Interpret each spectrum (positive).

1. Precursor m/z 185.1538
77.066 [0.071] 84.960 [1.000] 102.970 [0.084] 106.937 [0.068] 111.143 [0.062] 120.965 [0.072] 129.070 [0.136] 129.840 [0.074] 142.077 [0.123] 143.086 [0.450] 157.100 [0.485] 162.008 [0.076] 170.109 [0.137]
Ion C11H21O2+, likely [M+H]+ of C11H20O2; structure open. RT 4.5 min.

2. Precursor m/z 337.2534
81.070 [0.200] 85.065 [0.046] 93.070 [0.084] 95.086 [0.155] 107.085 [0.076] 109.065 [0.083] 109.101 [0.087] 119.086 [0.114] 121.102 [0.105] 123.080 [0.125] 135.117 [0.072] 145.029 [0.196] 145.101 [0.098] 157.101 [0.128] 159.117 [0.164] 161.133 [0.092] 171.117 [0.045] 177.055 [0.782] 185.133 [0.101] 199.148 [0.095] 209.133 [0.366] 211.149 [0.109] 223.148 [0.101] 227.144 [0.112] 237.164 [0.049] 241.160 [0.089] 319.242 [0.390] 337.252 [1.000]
The ion is C24H33O+. Possibly formed in the source. RT 4.5 min.
Peak formulas, by exact mass: m/z 337.252 C24H33O+ (precursor); m/z 319.242 C24H31+; m/z 241.160 C17H21O+; m/z 237.164 C18H21+; m/z 227.144 C16H19O+; m/z 223.148 C17H19+; m/z 211.149 C16H19+; m/z 209.133 C16H17+; m/z 199.148 C15H19+; m/z 185.133 C14H17+; m/z 171.117 C13H15+; m/z 161.133 C12H17+; m/z 159.117 C12H15+; m/z 157.101 C12H13+; m/z 145.101 C11H13+; m/z 135.117 C10H15+; m/z 123.080 C8H11O+; m/z 121.102 C9H13+; m/z 119.086 C9H11+; m/z 109.101 C8H13+; m/z 109.065 C7H9O+; m/z 107.085 C8H11+; m/z 95.086 C7H11+; m/z 93.070 C7H9+; m/z 85.065 C5H9O+; m/z 81.070 C6H9+

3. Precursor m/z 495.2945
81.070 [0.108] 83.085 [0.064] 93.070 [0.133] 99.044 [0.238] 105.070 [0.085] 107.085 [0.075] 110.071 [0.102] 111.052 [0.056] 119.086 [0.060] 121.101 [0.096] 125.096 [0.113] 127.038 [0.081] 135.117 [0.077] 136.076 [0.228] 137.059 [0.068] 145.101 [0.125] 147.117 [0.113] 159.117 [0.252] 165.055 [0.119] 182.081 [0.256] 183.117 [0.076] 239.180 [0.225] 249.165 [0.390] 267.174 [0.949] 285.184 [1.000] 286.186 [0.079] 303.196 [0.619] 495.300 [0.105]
Ion C27H43O8+, likely [M+H]+ of C27H42O8; structure open. Likely class: Steroids and steroid derivatives. A better scan would help confirm this. RT 4.4 min.
Peak formulas, by exact mass: m/z 495.300 C27H43O8+ (precursor); m/z 303.196 C19H27O3+; m/z 285.184 C19H25O2+; m/z 267.174 C19H23O+; m/z 249.165 C19H21+; m/z 239.180 C18H23+; m/z 183.117 C14H15+; m/z 165.055 C9H9O3+; m/z 159.117 C12H15+; m/z 147.117 C11H15+; m/z 145.101 C11H13+; m/z 137.059 C8H9O2+; m/z 135.117 C10H15+; m/z 127.038 C6H7O3+; m/z 125.096 C8H13O+; m/z 121.101 C9H13+; m/z 119.086 C9H11+; m/z 107.085 C8H11+; m/z 105.070 C8H9+; m/z 99.044 C5H7O2+; m/z 93.070 C7H9+; m/z 83.085 C6H11+; m/z 81.070 C6H9+

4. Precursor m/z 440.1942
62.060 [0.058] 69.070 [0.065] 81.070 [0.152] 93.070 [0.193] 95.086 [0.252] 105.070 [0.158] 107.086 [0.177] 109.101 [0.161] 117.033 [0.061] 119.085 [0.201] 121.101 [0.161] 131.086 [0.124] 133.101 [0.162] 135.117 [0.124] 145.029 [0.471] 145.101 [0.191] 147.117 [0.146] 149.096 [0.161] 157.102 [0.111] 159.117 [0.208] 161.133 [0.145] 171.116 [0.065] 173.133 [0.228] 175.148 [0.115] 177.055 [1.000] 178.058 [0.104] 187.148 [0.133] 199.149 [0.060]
Fragments with one fitting formula: 173.133 C13H17+, 171.116 C13H15+, 161.133 C12H17+, 159.117 C12H15+, 157.102 C12H13+, 149.096 C10H13O+, 147.117 C11H15+, 145.101 C11H13+, 135.117 C10H15+, 133.101 C10H13+, 131.086 C10H11+, 121.101 C9H13+, 119.085 C9H11+, 109.101 C8H13+, 107.086 C8H11+, 105.070 C8H9+, 95.086 C7H11+, 93.070 C7H9+, 81.070 C6H9+, 69.070 C5H9+, 62.060 C2H8NO+. Ranked ion formulas (unconfirmed): C18H34NO9S+ (score 0.49, explains 100%). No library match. RT 4.5 min.

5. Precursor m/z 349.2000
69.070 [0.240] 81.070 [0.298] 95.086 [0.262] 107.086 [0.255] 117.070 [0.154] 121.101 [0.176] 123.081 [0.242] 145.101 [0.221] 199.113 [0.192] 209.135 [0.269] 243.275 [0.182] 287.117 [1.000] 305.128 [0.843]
Tentative composition C20H29O5+. A better scan would help confirm this. Some main peaks are unassigned, so the spectrum may be mixed. RT 4.4 min.

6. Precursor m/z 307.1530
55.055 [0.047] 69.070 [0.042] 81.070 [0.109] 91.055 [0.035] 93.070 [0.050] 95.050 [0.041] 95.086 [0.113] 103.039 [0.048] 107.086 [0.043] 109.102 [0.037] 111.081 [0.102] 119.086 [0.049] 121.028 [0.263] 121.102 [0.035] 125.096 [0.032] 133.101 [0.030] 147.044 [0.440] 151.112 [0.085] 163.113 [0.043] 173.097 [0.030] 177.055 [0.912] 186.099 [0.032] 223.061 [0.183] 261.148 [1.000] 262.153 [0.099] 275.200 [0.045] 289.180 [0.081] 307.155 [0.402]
The ion is C17H23O5+. A better scan would help confirm this. RT 4.4 min.
Peak formulas, by exact mass: m/z 307.155 C17H23O5+ (precursor); m/z 261.148 C16H21O3+; m/z 223.061 C11H11O5+; m/z 177.055 C10H9O3+; m/z 151.112 C10H15O+; m/z 147.044 C9H7O2+; m/z 121.028 C7H5O2+; m/z 119.086 C9H11+; m/z 111.081 C7H11O+; m/z 107.086 C8H11+; m/z 103.039 C4H7O3+; m/z 95.086 C7H11+; m/z 95.050 C6H7O+; m/z 93.070 C7H9+; m/z 81.070 C6H9+; m/z 69.070 C5H9+; m/z 55.055 C4H7+

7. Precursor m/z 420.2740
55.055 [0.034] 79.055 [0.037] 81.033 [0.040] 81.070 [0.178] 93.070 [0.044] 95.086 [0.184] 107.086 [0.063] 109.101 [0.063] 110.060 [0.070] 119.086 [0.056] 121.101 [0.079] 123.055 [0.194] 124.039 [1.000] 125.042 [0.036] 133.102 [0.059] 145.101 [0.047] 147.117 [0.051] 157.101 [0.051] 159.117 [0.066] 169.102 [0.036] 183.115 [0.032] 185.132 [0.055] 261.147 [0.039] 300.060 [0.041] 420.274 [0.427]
Ranked ion formulas (unconfirmed): C24H38NO5+ (score 0.78, explains 86%). Assuming C24H38NO5+: peaks explained: 185.132 C14H17+, 159.117 C12H15+, 157.101 C12H13+, 147.117 C11H15+, 145.101 C11H13+, 133.102 C10H13+, 121.101 C9H13+, 119.086 C9H11+, 109.101 C8H13+, 107.086 C8H11+, 95.086 C7H11+, 93.070 C7H9+, 81.070 C6H9+, 81.033 C5H5O+. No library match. RT 4.5 min.

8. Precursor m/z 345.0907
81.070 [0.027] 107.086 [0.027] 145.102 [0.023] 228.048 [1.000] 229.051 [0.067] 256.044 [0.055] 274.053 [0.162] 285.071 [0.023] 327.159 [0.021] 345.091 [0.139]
Ion C17H17N2O4S+, likely [M+H]+ of C17H16N2O4S; structure open. A better scan would help confirm this. RT 4.4 min.
Peak formulas, by exact mass: m/z 345.091 C17H17N2O4S+ (precursor); m/z 274.053 C14H12NO3S+; m/z 228.048 C13H10NOS+

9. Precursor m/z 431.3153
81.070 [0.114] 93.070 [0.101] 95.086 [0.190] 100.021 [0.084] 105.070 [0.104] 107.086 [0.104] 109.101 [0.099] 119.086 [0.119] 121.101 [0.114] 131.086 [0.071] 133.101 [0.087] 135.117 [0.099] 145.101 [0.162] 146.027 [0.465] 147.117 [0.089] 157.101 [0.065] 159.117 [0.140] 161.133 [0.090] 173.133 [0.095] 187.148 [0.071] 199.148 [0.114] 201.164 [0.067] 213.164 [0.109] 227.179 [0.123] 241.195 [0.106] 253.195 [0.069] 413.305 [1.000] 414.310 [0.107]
Likely CC(CCCC(CO)C(=O)O)C1CCC2C3C(O)CC4CC(O)CCC4(C)C3CC(O)C12C or a close isomer (C27H46O6, [M+H-2H2O]+). Likely class: Steroids and steroid derivatives. RT 4.4 min.
Peak formulas, by exact mass: m/z 413.305 C27H41O3+; m/z 253.195 C19H25+; m/z 241.195 C18H25+; m/z 227.179 C17H23+; m/z 213.164 C16H21+; m/z 201.164 C15H21+; m/z 199.148 C15H19+; m/z 187.148 C14H19+; m/z 173.133 C13H17+; m/z 161.133 C12H17+; m/z 159.117 C12H15+; m/z 157.101 C12H13+; m/z 147.117 C11H15+; m/z 145.101 C11H13+; m/z 135.117 C10H15+; m/z 133.101 C10H13+; m/z 131.086 C10H11+; m/z 121.101 C9H13+; m/z 119.086 C9H11+; m/z 109.101 C8H13+; m/z 107.086 C8H11+; m/z 105.070 C8H9+; m/z 95.086 C7H11+; m/z 93.070 C7H9+; m/z 81.070 C6H9+
Candidates for C27H46O6 [M+H-2H2O]+, with the chance of each: CC(CCCC(CO)C(=O)O)C1CCC2C3C(O)CC4CC(O)CCC4(C)C3CC(O)C12C, p=0.32; CC(CCC(O)C(C)C(=O)O)C1CCC2C3C(O)CC4CC(O)CCC4(C)C3CC(O)C12C, p=0.07; CC(CC(O)CC(C)C1CCC2C3C(O)CC4CC(O)CCC4(C)C3CC(O)C12C)C(=O)O, p=0.04; other, p=0.57

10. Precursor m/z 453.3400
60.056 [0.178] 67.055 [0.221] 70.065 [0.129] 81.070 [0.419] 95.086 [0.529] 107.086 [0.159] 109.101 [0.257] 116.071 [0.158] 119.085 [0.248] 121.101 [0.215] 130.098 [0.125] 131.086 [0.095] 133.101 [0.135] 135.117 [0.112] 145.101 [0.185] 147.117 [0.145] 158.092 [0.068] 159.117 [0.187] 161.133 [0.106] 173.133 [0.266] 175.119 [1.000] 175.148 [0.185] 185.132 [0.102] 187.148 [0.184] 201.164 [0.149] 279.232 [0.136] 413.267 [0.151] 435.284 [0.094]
Fragments with one fitting formula: 173.133 C13H17+, 161.133 C12H17+, 159.117 C12H15+, 158.092 C6H12N3O2+, 147.117 C11H15+, 145.101 C11H13+, 135.117 C10H15+, 133.101 C10H13+, 131.086 C10H11+, 130.098 C5H12N3O+, 121.101 C9H13+, 119.085 C9H11+, 116.071 C5H10NO2+, 109.101 C8H13+, 107.086 C8H11+, 95.086 C7H11+, 81.070 C6H9+, 70.065 C4H8N+, 67.055 C5H7+. Formula: undetermined. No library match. RT 4.4 min.

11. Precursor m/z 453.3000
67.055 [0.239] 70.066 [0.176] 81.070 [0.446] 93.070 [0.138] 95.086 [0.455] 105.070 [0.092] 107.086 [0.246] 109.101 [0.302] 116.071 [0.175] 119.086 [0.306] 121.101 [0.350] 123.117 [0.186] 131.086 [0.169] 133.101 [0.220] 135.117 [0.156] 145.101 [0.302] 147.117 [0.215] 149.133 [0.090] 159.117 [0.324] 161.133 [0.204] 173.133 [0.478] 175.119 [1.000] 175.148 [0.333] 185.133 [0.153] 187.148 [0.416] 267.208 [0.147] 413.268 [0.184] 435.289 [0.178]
Precursor loses H2O to 435.289. Fragments with one fitting formula: 173.133 C13H17+, 161.133 C12H17+, 159.117 C12H15+, 149.133 C11H17+, 147.117 C11H15+, 145.101 C11H13+, 135.117 C10H15+, 133.101 C10H13+, 131.086 C10H11+, 123.117 C9H15+, 121.101 C9H13+, 119.086 C9H11+, 116.071 C5H10NO2+, 109.101 C8H13+, 107.086 C8H11+, 105.070 C8H9+, 95.086 C7H11+, 93.070 C7H9+, 81.070 C6H9+, 70.066 C4H8N+, 67.055 C5H7+. Formula: undetermined. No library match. RT 4.5 min.

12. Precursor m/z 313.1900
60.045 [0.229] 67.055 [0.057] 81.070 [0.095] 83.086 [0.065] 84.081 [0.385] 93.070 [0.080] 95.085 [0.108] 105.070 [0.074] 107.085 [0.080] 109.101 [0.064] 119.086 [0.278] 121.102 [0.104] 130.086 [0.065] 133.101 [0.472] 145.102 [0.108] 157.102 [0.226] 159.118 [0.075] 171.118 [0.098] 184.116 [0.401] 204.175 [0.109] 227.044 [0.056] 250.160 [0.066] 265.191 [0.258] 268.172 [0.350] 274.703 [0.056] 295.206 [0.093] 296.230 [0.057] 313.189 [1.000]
Fragments with one fitting formula: 159.118 C12H15+, 157.102 C12H13+, 145.102 C11H13+, 133.101 C10H13+, 130.086 C6H12NO2+, 121.102 C9H13+, 119.086 C9H11+, 109.101 C8H13+, 107.085 C8H11+, 105.070 C8H9+, 95.085 C7H11+, 93.070 C7H9+, 84.081 C5H10N+, 83.086 C6H11+, 81.070 C6H9+, 67.055 C5H7+, 60.045 C2H6NO+. Formula: undetermined. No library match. RT 4.5 min.

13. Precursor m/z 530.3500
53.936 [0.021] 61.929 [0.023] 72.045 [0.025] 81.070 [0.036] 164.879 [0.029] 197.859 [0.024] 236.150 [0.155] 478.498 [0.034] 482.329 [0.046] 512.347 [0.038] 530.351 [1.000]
Fragments with one fitting formula: 81.070 C6H9+, 72.045 C3H6NO+. Ranked ion formulas (unconfirmed): C28H52NO6S+ (score 0.36, explains 49%). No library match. RT 4.4 min.

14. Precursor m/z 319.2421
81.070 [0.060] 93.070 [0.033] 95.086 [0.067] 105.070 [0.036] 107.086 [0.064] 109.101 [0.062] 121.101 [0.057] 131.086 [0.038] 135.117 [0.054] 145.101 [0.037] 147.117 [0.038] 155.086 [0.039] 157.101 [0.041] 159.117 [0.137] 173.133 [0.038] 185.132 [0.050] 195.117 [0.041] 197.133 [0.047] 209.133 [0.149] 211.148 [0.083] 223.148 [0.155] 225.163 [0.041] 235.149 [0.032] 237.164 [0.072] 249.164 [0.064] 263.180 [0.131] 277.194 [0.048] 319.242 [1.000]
Tentative composition C24H31+. RT 4.5 min.
Peak formulas, by exact mass: m/z 319.242 C24H31+ (precursor); m/z 277.194 C21H25+; m/z 263.180 C20H23+; m/z 249.164 C19H21+; m/z 237.164 C18H21+; m/z 235.149 C18H19+; m/z 225.163 C17H21+; m/z 223.148 C17H19+; m/z 211.148 C16H19+; m/z 209.133 C16H17+; m/z 197.133 C15H17+; m/z 195.117 C15H15+; m/z 185.132 C14H17+; m/z 173.133 C13H17+; m/z 159.117 C12H15+; m/z 157.101 C12H13+; m/z 155.086 C12H11+; m/z 147.117 C11H15+; m/z 145.101 C11H13+; m/z 135.117 C10H15+; m/z 131.086 C10H11+; m/z 121.101 C9H13+; m/z 109.101 C8H13+; m/z 107.086 C8H11+; m/z 105.070 C8H9+; m/z 95.086 C7H11+; m/z 93.070 C7H9+; m/z 81.070 C6H9+

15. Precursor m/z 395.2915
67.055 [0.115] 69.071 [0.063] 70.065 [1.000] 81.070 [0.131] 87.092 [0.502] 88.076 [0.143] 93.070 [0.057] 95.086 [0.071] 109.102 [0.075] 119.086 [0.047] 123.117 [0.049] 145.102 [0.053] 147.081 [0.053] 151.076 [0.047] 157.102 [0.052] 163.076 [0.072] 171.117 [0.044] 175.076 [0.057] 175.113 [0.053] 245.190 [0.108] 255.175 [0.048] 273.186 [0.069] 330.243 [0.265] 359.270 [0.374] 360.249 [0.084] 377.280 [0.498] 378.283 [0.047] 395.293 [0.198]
Ion C22H39N2O4+, likely [M+H]+ of C22H38N2O4; structure open. RT 4.5 min.
Peak formulas, by exact mass: m/z 395.293 C22H39N2O4+ (precursor); m/z 377.280 C22H37N2O3+; m/z 359.270 C22H35N2O2+; m/z 330.243 C21H32NO2+; m/z 245.190 C17H25O+; m/z 175.076 C11H11O2+; m/z 171.117 C13H15+; m/z 163.076 C10H11O2+; m/z 157.102 C12H13+; m/z 151.076 C9H11O2+; m/z 147.081 C10H11O+; m/z 145.102 C11H13+; m/z 123.117 C9H15+; m/z 119.086 C9H11+; m/z 109.102 C8H13+; m/z 95.086 C7H11+; m/z 93.070 C7H9+; m/z 88.076 C4H10NO+; m/z 87.092 C4H11N2+; m/z 81.070 C6H9+; m/z 70.065 C4H8N+; m/z 69.071 C5H9+; m/z 67.055 C5H7+

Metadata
Sample origin: Mus musculus
Instrument: Q Exactive
Run details: treatment: MV; sleep: sleep deprivation; latitude and longitude as deposited: 42.06 N, 87.67 W; material: stool; time: surgery; extract: methanol-water (1:1); method: C18 reverse phase, positive mode, Q Exactive; strain: C57BL/6N
Data set: ONR Primary - Stool
